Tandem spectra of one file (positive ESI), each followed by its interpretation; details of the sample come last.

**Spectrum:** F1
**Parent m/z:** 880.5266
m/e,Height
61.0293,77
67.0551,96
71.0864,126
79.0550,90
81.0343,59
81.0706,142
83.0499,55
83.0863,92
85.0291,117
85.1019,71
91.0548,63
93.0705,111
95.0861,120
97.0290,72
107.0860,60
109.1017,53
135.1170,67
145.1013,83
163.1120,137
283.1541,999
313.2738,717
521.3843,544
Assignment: C43H78NO17+; most likely C43H74O17 as [M+NH4]+. No structure assigned. (p = 0.77). Collision energy 27.5.
Peak formulas, by exact mass: 521.3843 C31H53O6+; 313.2738 C19H37O3+; 283.1541 C15H23O5+; 163.1120 C11H15O+; 145.1013 C11H13+; 135.1170 C10H15+; 109.1017 C8H13+; 107.0860 C8H11+; 97.0290 C5H5O2+; 95.0861 C7H11+; 93.0705 C7H9+; 91.0548 C7H7+; 85.1019 C6H13+; 85.0291 C4H5O2+; 83.0863 C6H11+; 83.0499 C5H7O+; 81.0706 C6H9+; 81.0343 C5H5O+; 79.0550 C6H7+; 71.0864 C5H11+; 67.0551 C5H7+; 61.0293 C2H5O2+

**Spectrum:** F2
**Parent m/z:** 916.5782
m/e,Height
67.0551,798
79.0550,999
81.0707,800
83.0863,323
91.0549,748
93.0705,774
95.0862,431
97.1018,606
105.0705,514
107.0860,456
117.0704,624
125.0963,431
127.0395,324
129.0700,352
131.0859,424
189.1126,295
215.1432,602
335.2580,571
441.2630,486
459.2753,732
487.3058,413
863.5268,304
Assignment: Ion formula probably C51H82NO13+. (p = 0.63). Collision energy 27.5.
Peak formulas, by exact mass: 487.3058 C29H43O6+; 459.2753 C27H39O6+; 215.1432 C15H19O+; 189.1126 C9H17O4+; 131.0859 C10H11+; 129.0700 C10H9+; 127.0395 C6H7O3+; 125.0963 C8H13O+; 117.0704 C9H9+; 107.0860 C8H11+; 105.0705 C8H9+; 97.1018 C7H13+; 95.0862 C7H11+; 93.0705 C7H9+; 91.0549 C7H7+; 83.0863 C6H11+; 81.0707 C6H9+; 79.0550 C6H7+; 67.0551 C5H7+

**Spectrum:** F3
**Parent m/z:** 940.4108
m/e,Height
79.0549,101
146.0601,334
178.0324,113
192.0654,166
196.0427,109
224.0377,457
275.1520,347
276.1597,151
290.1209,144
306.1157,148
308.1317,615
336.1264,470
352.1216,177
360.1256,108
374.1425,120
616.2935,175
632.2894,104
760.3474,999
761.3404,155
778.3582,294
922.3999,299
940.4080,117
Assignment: Mass differences fit C6H10O5 to 778.3582, C6H12O6 to 760.3474. Low-mass fragments fit 146.0601 C9H8NO+, 79.0549 C6H7+. Collision energy 27.5.

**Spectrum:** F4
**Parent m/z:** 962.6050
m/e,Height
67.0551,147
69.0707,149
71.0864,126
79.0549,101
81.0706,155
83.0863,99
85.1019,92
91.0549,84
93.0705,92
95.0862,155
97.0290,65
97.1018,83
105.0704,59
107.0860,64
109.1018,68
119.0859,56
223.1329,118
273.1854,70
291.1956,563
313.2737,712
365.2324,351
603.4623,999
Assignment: Ion formula probably C49H88NO17+. (p = 0.56). Collision energy 27.5.
Peak formulas, by exact mass: 603.4623 C37H63O6+; 365.2324 C21H33O5+; 313.2737 C19H37O3+; 291.1956 C18H27O3+; 273.1854 C18H25O2+; 223.1329 C13H19O3+; 119.0859 C9H11+; 109.1018 C8H13+; 107.0860 C8H11+; 105.0704 C8H9+; 97.1018 C7H13+; 97.0290 C5H5O2+; 95.0862 C7H11+; 93.0705 C7H9+; 91.0549 C7H7+; 85.1019 C6H13+; 83.0863 C6H11+; 81.0706 C6H9+; 79.0549 C6H7+; 71.0864 C5H11+; 69.0707 C5H9+; 67.0551 C5H7+

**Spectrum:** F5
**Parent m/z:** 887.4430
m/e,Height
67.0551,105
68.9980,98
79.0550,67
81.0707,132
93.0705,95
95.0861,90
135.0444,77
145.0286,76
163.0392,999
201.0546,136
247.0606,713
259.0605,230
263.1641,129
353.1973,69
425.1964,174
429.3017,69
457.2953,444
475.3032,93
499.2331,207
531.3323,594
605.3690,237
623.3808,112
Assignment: Ion formula probably C47H67O16+. (p = 0.56). Collision energy 27.5.
Peak formulas, by exact mass: 623.3808 C34H55O10+; 605.3690 C34H53O9+; 531.3323 C31H47O7+; 499.2331 C28H35O8+; 457.2953 C28H41O5+; 429.3017 C27H41O4+; 425.1964 C25H29O6+; 353.1973 C19H29O6+; 263.1641 C16H23O3+; 259.0605 C14H11O5+; 247.0606 C13H11O5+; 201.0546 C12H9O3+; 163.0392 C9H7O3+; 145.0286 C9H5O2+; 135.0444 C8H7O2+; 95.0861 C7H11+; 93.0705 C7H9+; 81.0707 C6H9+; 79.0550 C6H7+; 68.9980 C3HO2+; 67.0551 C5H7+
Ranked candidates for C47H68O17 [M+H-H2O]+: 0.10 Bryostatin, CCCC=CC=CC(=O)OC1C(=CC(=O)OC)CC2CC(C(C)O)OC(=O)CC(O)CC3CC(OC(C)=O)C(C)(C)C(O)(CC4CC(=CC(=O)OC)CC(C=CC(C)(C)C1(O)O2)O4)O3; 0.90 something else

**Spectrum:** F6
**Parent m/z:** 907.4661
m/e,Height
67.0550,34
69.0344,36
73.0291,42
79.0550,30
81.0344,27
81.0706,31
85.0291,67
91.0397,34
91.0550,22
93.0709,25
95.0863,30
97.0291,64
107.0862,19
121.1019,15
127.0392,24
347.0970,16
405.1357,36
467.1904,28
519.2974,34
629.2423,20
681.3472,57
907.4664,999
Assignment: C45H72NaO17+; most likely C45H72O17 as [M+Na]+. No structure assigned. (p = 0.85). Collision energy 27.5.
Peak formulas, by exact mass: 907.4664 C45H72NaO17+ precursor; 681.3472 C33H54NaO13+; 629.2423 C27H42NaO15+; 519.2974 C29H43O8+; 467.1904 C21H32NaO10+; 405.1357 C24H21O6+; 127.0392 C6H7O3+; 121.1019 C9H13+; 107.0862 C8H11+; 97.0291 C5H5O2+; 95.0863 C7H11+; 93.0709 C7H9+; 91.0550 C7H7+; 91.0397 C3H7O3+; 85.0291 C4H5O2+; 81.0706 C6H9+; 81.0344 C5H5O+; 79.0550 C6H7+; 73.0291 C3H5O2+; 69.0344 C4H5O+; 67.0550 C5H7+

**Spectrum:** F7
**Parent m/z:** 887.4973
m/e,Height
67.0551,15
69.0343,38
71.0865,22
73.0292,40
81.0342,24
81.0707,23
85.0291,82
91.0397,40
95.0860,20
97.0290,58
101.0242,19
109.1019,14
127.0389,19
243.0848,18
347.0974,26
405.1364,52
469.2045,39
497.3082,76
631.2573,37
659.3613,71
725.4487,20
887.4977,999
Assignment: C43H76NaO17+; most likely C43H76O17 as [M+Na]+. No structure assigned. (p = 0.76). Collision energy 27.5.
Peak formulas, by exact mass: 887.4977 C43H76NaO17+ precursor; 469.2045 C21H34NaO10+; 347.0974 C14H19O10+; 243.0848 C9H16NaO6+; 127.0389 C6H7O3+; 109.1019 C8H13+; 101.0242 C4H5O3+; 97.0290 C5H5O2+; 95.0860 C7H11+; 91.0397 C3H7O3+; 85.0291 C4H5O2+; 81.0707 C6H9+; 81.0342 C5H5O+; 73.0292 C3H5O2+; 71.0865 C5H11+; 69.0343 C4H5O+; 67.0551 C5H7+

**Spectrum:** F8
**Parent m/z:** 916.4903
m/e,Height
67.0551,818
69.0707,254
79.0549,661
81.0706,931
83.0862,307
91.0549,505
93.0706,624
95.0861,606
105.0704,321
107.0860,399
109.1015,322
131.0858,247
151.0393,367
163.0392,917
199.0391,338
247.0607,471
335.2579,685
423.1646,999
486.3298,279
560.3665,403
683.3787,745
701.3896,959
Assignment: Ion formula probably C45H74NO18+. (p = 0.56). Collision energy 27.5.
Peak formulas, by exact mass: 560.3665 C25H54NO12+; 247.0607 C13H11O5+; 199.0391 C12H7O3+; 163.0392 C9H7O3+; 151.0393 C8H7O3+; 131.0858 C10H11+; 109.1015 C8H13+; 107.0860 C8H11+; 105.0704 C8H9+; 95.0861 C7H11+; 93.0706 C7H9+; 91.0549 C7H7+; 83.0862 C6H11+; 81.0706 C6H9+; 79.0549 C6H7+; 69.0707 C5H9+; 67.0551 C5H7+

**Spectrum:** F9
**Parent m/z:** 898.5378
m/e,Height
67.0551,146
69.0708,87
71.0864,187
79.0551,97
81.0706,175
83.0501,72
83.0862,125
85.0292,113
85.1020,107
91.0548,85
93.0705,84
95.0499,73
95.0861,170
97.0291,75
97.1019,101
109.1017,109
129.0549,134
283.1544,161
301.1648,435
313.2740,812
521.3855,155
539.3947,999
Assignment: C43H80NO18+; most likely C43H76O18 as [M+NH4]+. No structure assigned. (p = 0.89). Collision energy 27.5.
Peak formulas, by exact mass: 539.3947 C31H55O7+; 521.3855 C31H53O6+; 313.2740 C19H37O3+; 301.1648 C15H25O6+; 283.1544 C15H23O5+; 129.0549 C6H9O3+; 109.1017 C8H13+; 97.1019 C7H13+; 97.0291 C5H5O2+; 95.0861 C7H11+; 95.0499 C6H7O+; 93.0705 C7H9+; 91.0548 C7H7+; 85.1020 C6H13+; 85.0292 C4H5O2+; 83.0862 C6H11+; 83.0501 C5H7O+; 81.0706 C6H9+; 79.0551 C6H7+; 71.0864 C5H11+; 69.0708 C5H9+; 67.0551 C5H7+

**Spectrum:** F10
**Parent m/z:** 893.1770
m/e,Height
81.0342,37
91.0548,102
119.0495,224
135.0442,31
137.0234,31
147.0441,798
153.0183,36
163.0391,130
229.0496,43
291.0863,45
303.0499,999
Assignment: Ion formula probably C42H37O22+. (p = 0.65). Collision energy 27.5.
Peak formulas, by exact mass: 303.0499 C15H11O7+; 291.0863 C15H15O6+; 229.0496 C13H9O4+; 163.0391 C9H7O3+; 147.0441 C9H7O2+; 119.0495 C8H7O+; 91.0548 C7H7+

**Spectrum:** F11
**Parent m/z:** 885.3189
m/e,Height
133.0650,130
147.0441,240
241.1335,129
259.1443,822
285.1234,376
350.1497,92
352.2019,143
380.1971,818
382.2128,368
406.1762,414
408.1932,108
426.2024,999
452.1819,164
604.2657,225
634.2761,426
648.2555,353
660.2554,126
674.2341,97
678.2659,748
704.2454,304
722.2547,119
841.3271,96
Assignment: No annotation. Collision energy 27.5.

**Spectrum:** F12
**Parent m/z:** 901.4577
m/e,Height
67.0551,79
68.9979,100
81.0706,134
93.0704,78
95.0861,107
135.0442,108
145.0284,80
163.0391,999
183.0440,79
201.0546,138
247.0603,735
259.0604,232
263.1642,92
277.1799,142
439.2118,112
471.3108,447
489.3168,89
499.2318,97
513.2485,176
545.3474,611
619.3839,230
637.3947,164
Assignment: Ion formula probably C48H69O16+. (p = 0.63). Collision energy 27.5.
Peak formulas, by exact mass: 545.3474 C32H49O7+; 513.2485 C29H37O8+; 489.3168 C36H41O+; 471.3108 C29H43O5+; 439.2118 C26H31O6+; 277.1799 C17H25O3+; 263.1642 C16H23O3+; 259.0604 C14H11O5+; 247.0603 C13H11O5+; 201.0546 C12H9O3+; 183.0440 C12H7O2+; 163.0391 C9H7O3+; 145.0284 C9H5O2+; 135.0442 C8H7O2+; 95.0861 C7H11+; 93.0704 C7H9+; 81.0706 C6H9+; 68.9979 C3HO2+; 67.0551 C5H7+

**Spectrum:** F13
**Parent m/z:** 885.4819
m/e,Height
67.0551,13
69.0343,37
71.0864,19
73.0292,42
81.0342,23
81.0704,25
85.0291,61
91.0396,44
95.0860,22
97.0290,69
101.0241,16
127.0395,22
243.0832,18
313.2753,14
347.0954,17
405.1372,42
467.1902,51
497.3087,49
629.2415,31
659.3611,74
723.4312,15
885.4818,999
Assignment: C43H74NaO17+; most likely C43H74O17 as [M+Na]+. No structure assigned. (p = 0.81). Collision energy 27.5.
Peak formulas, by exact mass: 885.4818 C43H74NaO17+ precursor; 723.4312 C37H64NaO12+; 497.3087 C25H46NaO8+; 467.1902 C21H32NaO10+; 405.1372 C15H26NaO11+; 347.0954 C12H20NaO10+; 313.2753 C19H37O3+; 127.0395 C6H7O3+; 101.0241 C4H5O3+; 97.0290 C5H5O2+; 95.0860 C7H11+; 91.0396 C3H7O3+; 85.0291 C4H5O2+; 81.0704 C6H9+; 81.0342 C5H5O+; 73.0292 C3H5O2+; 71.0864 C5H11+; 69.0343 C4H5O+; 67.0551 C5H7+

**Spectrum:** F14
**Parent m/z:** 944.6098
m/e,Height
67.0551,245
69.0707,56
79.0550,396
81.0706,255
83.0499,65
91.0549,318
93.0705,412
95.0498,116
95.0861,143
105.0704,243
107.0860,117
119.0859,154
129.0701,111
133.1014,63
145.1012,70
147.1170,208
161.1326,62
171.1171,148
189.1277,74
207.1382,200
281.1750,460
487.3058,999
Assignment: Ion formula probably C53H86NO13+. (p = 0.58). Collision energy 27.5.
Peak formulas, by exact mass: 487.3058 C29H43O6+; 281.1750 C16H25O4+; 207.1382 C13H19O2+; 189.1277 C13H17O+; 171.1171 C13H15+; 161.1326 C12H17+; 147.1170 C11H15+; 145.1012 C11H13+; 133.1014 C10H13+; 129.0701 C10H9+; 119.0859 C9H11+; 107.0860 C8H11+; 105.0704 C8H9+; 95.0861 C7H11+; 95.0498 C6H7O+; 93.0705 C7H9+; 91.0549 C7H7+; 83.0499 C5H7O+; 81.0706 C6H9+; 79.0550 C6H7+; 69.0707 C5H9+; 67.0551 C5H7+

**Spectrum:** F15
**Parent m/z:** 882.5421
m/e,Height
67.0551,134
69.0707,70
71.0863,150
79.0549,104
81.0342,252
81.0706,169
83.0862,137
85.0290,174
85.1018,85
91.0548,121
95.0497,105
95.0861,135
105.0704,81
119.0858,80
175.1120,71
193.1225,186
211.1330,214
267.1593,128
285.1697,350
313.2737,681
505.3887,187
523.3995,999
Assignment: C43H80NO17+; most likely C43H76O17 as [M+NH4]+. No structure assigned. (p = 0.81). Collision energy 27.5.
Peak formulas, by exact mass: 523.3995 C31H55O6+; 285.1697 C15H25O5+; 267.1593 C15H23O4+; 211.1330 C12H19O3+; 193.1225 C12H17O2+; 175.1120 C12H15O+; 119.0858 C9H11+; 105.0704 C8H9+; 95.0861 C7H11+; 95.0497 C6H7O+; 91.0548 C7H7+; 85.1018 C6H13+; 85.0290 C4H5O2+; 83.0862 C6H11+; 81.0706 C6H9+; 81.0342 C5H5O+; 79.0549 C6H7+; 71.0863 C5H11+; 69.0707 C5H9+; 67.0551 C5H7+

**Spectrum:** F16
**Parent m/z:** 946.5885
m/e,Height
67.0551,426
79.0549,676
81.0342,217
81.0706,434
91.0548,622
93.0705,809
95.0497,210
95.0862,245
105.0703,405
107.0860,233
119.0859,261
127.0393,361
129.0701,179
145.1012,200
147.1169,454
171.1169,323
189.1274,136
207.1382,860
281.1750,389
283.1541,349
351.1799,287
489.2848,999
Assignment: Low-mass fragments fit 171.1169 C13H15+, 147.1169 C11H15+, 145.1012 C11H13+, 129.0701 C10H9+, 127.0393 C6H7O3+, 119.0859 C9H11+, 107.0860 C8H11+, 105.0703 C8H9+, 95.0862 C7H11+, 95.0497 C6H7O+, 93.0705 C7H9+, 91.0548 C7H7+, 79.0549 C6H7+. Often a marker: 91.0548 (benzyl or tropylium); isomers are possible. Collision energy 27.5.

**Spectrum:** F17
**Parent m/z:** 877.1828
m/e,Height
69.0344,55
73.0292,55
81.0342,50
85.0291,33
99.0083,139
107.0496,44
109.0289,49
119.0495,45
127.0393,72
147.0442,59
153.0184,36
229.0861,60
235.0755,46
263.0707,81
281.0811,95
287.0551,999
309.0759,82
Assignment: Low-mass fragments fit 127.0393 C6H7O3+, 99.0083 C4H3O3+. Collision energy 27.5.

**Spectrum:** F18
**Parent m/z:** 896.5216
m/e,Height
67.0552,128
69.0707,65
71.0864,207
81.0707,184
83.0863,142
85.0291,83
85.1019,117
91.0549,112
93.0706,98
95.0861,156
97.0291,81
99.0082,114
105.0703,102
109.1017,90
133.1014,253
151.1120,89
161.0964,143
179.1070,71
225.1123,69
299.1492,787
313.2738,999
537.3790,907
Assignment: C43H78NO18+; most likely C43H74O18 as [M+NH4]+. No structure assigned. (p = 0.90). Collision energy 27.5.
Peak formulas, by exact mass: 537.3790 C31H53O7+; 313.2738 C19H37O3+; 299.1492 C15H23O6+; 225.1123 C12H17O4+; 179.1070 C11H15O2+; 161.0964 C11H13O+; 151.1120 C10H15O+; 133.1014 C10H13+; 109.1017 C8H13+; 105.0703 C8H9+; 99.0082 C4H3O3+; 97.0291 C5H5O2+; 95.0861 C7H11+; 93.0706 C7H9+; 91.0549 C7H7+; 85.1019 C6H13+; 85.0291 C4H5O2+; 83.0863 C6H11+; 81.0707 C6H9+; 71.0864 C5H11+; 69.0707 C5H9+; 67.0552 C5H7+

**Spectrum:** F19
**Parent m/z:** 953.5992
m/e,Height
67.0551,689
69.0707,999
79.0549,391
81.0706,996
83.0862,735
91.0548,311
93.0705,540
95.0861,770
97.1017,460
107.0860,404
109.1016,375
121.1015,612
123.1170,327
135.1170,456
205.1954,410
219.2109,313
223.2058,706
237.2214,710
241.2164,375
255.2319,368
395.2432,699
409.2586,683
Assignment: Low-mass fragments fit 135.1170 C10H15+, 123.1170 C9H15+, 121.1015 C9H13+, 109.1016 C8H13+, 107.0860 C8H11+, 97.1017 C7H13+, 95.0861 C7H11+, 93.0705 C7H9+, 91.0548 C7H7+, 83.0862 C6H11+, 79.0549 C6H7+. Often a marker: 91.0548 (benzyl or tropylium); isomers are possible. Collision energy 27.5.

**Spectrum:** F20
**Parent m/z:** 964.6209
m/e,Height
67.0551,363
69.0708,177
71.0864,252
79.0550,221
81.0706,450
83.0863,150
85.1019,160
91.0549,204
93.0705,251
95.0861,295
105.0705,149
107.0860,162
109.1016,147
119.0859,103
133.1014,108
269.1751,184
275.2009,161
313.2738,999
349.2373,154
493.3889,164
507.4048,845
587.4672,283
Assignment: Low-mass fragments fit 133.1014 C10H13+, 119.0859 C9H11+, 109.1016 C8H13+, 107.0860 C8H11+, 105.0705 C8H9+, 95.0861 C7H11+, 93.0705 C7H9+, 91.0549 C7H7+, 85.1019 C6H13+, 83.0863 C6H11+. Often a marker: 91.0549 (benzyl or tropylium); isomers are possible. Collision energy 27.5.

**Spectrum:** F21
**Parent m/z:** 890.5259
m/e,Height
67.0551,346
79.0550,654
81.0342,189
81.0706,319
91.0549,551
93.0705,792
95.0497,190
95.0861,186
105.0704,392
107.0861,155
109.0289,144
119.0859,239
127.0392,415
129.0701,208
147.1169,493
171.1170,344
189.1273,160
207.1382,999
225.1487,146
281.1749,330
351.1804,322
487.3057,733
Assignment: Low-mass fragments fit 171.1170 C13H15+, 147.1169 C11H15+, 129.0701 C10H9+, 127.0392 C6H7O3+, 119.0859 C9H11+, 109.0289 C6H5O2+, 107.0861 C8H11+, 105.0704 C8H9+, 95.0861 C7H11+, 95.0497 C6H7O+, 93.0705 C7H9+, 91.0549 C7H7+. Often a marker: 91.0549 (benzyl or tropylium); isomers are possible. Collision energy 27.5.

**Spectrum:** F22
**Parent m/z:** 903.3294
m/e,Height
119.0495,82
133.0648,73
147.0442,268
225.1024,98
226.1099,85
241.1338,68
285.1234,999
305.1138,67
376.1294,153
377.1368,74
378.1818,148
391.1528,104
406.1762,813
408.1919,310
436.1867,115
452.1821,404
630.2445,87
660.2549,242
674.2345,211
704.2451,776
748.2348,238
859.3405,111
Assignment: Mass differences fit CO2 to 859.3405. Low-mass fragments fit 133.0648 C9H9O+. Collision energy 27.5.

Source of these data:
Study organism: Nephrolepis auriculata
MS platform: Q Exactive
Study: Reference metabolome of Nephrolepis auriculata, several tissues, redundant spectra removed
